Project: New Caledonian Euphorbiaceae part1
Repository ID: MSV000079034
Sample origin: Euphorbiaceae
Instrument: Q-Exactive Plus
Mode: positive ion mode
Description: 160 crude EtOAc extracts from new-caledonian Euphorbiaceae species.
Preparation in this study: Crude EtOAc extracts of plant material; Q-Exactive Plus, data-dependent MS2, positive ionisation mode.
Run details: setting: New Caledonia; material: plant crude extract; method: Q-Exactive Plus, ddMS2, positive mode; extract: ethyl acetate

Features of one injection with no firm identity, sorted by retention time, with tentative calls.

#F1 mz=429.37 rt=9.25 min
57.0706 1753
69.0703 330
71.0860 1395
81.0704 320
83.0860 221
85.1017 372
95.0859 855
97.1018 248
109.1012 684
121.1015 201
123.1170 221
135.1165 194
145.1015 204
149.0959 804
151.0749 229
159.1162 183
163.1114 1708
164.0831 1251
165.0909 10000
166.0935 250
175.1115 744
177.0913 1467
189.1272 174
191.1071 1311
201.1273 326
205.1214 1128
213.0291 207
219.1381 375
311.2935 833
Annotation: By mass alone: 109.1012 C8H13+, 95.0859 C7H11+, 71.0860 C5H11+, 57.0706 C4H9+.

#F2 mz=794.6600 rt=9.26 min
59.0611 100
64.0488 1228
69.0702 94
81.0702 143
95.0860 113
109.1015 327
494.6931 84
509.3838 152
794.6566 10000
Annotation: By mass alone: 109.1015 C8H13+, 95.0860 C7H11+, 81.0702 C6H9+, 69.0702 C5H9+, 59.0611 C2H7N2+.

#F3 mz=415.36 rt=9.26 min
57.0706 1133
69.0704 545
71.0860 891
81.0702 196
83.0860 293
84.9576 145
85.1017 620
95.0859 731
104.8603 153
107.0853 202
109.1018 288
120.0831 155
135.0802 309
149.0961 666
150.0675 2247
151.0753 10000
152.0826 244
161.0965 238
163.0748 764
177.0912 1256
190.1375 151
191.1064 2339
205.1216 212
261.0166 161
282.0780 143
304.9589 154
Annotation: By mass alone: 149.0961 C10H13O+, 95.0859 C7H11+, 85.1017 C6H13+, 71.0860 C5H11+, 69.0704 C5H9+, 57.0706 C4H9+.

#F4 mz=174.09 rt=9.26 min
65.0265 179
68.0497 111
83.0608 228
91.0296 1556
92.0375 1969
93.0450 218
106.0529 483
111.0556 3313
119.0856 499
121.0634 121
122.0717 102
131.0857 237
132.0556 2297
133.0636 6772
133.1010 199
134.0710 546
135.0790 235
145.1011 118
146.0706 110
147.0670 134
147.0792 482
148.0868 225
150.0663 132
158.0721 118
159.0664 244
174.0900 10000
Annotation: By mass alone: 134.0710 C7H8N3+, 132.0556 C7H6N3+, 119.0856 C9H11+.

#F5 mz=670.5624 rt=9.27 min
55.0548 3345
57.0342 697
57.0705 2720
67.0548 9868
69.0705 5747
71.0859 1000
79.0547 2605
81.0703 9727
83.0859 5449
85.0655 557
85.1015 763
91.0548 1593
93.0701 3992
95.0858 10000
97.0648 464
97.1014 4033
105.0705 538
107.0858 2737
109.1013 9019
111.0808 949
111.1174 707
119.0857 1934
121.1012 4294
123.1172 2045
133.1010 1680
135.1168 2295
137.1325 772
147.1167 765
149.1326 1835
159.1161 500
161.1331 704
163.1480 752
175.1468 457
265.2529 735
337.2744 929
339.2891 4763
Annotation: By mass alone: 163.1480 C12H19+, 161.1331 C12H17+, 149.1326 C11H17+, 147.1167 C11H15+, 137.1325 C10H17+, 135.1168 C10H15+, 133.1010 C10H13+, 123.1172 C9H15+, 121.1012 C9H13+, 119.0857 C9H11+, 111.1174 C8H15+, 111.0808 C7H11O+, 109.1013 C8H13+, 107.0858 C8H11+, 105.0705 C8H9+, 97.1014 C7H13+, 95.0858 C7H11+, 93.0701 C7H9+, 91.0548 C7H7+, 85.1015 C6H13+, 85.0655 C5H9O+, 83.0859 C6H11+, 81.0703 C6H9+, 79.0547 C6H7+, 71.0859 C5H11+, 69.0705 C5H9+, 67.0548 C5H7+, 57.0705 C4H9+, 57.0342 C3H5O+, 55.0548 C4H7+. Often a marker: 91.0548 (benzyl or tropylium); isomers are possible.

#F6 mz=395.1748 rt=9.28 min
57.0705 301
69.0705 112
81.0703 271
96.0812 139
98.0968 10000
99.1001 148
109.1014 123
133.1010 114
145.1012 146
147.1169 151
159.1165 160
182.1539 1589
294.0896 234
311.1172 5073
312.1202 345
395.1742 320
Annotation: By mass alone: 98.0968 C6H12N+.

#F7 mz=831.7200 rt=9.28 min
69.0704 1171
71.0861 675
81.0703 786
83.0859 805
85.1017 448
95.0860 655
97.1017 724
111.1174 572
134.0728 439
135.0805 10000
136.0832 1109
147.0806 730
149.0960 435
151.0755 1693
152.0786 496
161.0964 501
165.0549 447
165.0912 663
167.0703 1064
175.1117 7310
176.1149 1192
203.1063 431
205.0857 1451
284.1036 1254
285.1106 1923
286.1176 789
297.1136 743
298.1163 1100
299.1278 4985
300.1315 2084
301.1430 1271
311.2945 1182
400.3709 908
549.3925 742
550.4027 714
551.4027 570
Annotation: By mass alone: 135.0805 C9H11O+, 111.1174 C8H15+, 97.1017 C7H13+, 95.0860 C7H11+, 83.0859 C6H11+, 81.0703 C6H9+, 71.0861 C5H11+, 69.0704 C5H9+.

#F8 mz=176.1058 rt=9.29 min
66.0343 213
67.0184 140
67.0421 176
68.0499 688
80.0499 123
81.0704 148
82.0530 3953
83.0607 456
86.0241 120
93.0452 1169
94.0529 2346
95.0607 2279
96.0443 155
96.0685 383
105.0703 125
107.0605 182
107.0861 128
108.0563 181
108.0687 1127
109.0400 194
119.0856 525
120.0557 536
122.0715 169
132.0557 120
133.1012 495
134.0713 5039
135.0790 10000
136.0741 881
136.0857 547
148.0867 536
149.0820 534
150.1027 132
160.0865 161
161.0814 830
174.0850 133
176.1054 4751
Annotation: By mass alone: 148.0867 C8H10N3+, 134.0713 C7H8N3+, 120.0557 C6H6N3+, 119.0856 C9H11+, 68.0499 C4H6N+.

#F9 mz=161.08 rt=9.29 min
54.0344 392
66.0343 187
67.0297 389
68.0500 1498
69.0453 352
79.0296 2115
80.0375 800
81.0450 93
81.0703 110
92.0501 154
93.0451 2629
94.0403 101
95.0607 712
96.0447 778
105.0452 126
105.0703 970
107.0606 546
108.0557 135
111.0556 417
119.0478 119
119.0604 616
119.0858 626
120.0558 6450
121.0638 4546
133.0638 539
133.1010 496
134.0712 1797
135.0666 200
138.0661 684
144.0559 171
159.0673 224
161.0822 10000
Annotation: By mass alone: 107.0606 C6H7N2+, 96.0447 C5H6NO+, 95.0607 C5H7N2+, 93.0451 C5H5N2+, 79.0296 C4H3N2+, 69.0453 C3H5N2+, 68.0500 C4H6N+, 67.0297 C3H3N2+, 54.0344 C3H4N+.

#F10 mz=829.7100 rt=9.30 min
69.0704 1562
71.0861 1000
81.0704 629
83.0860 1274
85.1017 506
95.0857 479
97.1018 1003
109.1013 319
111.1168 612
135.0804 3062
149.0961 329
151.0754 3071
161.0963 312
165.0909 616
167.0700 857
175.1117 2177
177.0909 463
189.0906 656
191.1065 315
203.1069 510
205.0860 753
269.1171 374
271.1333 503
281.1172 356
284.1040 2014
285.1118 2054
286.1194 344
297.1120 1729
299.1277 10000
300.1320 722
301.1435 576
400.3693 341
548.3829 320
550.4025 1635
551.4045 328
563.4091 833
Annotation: By mass alone: 135.0804 C9H11O+, 111.1168 C8H15+, 97.1018 C7H13+, 85.1017 C6H13+, 83.0860 C6H11+, 81.0704 C6H9+, 71.0861 C5H11+, 69.0704 C5H9+.

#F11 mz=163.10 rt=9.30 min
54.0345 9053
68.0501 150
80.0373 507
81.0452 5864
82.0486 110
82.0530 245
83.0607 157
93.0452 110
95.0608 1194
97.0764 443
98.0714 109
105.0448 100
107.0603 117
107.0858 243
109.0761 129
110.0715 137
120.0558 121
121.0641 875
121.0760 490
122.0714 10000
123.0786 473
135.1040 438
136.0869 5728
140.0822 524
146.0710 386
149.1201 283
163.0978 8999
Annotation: By mass alone: 95.0608 C5H7N2+, 81.0452 C4H5N2+, 54.0345 C3H4N+.

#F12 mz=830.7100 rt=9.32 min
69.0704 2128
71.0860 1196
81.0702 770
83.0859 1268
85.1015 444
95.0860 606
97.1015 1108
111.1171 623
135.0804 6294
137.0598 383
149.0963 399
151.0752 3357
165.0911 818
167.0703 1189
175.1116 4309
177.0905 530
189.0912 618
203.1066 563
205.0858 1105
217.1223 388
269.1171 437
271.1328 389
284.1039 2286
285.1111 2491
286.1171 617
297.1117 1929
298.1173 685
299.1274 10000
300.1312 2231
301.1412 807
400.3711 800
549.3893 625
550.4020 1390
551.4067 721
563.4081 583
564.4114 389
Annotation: Ion formula probably C56H93O4+. What was isolated is the M+1 isotope of that ion.

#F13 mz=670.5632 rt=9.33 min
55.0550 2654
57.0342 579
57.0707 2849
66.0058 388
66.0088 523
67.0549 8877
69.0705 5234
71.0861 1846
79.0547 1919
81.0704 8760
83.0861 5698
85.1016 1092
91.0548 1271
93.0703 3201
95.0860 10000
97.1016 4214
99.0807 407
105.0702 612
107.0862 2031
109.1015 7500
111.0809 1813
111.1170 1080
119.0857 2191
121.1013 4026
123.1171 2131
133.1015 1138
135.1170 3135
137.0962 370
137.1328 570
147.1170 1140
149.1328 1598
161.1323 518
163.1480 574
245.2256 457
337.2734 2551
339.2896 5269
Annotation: By mass alone: 163.1480 C12H19+, 161.1323 C12H17+, 149.1328 C11H17+, 147.1170 C11H15+, 137.1328 C10H17+, 135.1170 C10H15+, 133.1015 C10H13+, 123.1171 C9H15+, 121.1013 C9H13+, 119.0857 C9H11+, 111.1170 C8H15+, 111.0809 C7H11O+, 109.1015 C8H13+, 107.0862 C8H11+, 105.0702 C8H9+, 97.1016 C7H13+, 95.0860 C7H11+, 93.0703 C7H9+, 91.0548 C7H7+, 85.1016 C6H13+, 83.0861 C6H11+, 81.0704 C6H9+, 79.0547 C6H7+, 71.0861 C5H11+, 69.0705 C5H9+, 67.0549 C5H7+, 57.0342 C3H5O+, 55.0550 C4H7+.

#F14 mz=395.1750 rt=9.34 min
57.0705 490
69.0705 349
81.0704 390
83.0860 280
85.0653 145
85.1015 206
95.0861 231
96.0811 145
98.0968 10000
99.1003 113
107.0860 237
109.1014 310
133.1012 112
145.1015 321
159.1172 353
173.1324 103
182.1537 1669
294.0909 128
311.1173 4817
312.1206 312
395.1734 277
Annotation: By mass alone: 98.0968 C6H12N+.

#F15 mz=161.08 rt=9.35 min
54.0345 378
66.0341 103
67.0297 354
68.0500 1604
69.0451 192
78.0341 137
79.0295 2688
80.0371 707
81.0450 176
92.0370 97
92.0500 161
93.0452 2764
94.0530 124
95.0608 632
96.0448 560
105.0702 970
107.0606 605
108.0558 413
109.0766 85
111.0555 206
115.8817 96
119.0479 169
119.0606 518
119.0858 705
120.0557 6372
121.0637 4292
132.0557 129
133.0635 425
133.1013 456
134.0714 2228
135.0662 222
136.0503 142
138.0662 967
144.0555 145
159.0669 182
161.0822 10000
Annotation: By mass alone: 108.0558 C5H6N3+, 107.0606 C6H7N2+, 96.0448 C5H6NO+, 95.0608 C5H7N2+, 93.0452 C5H5N2+, 79.0295 C4H3N2+, 68.0500 C4H6N+, 67.0297 C3H3N2+, 54.0345 C3H4N+.
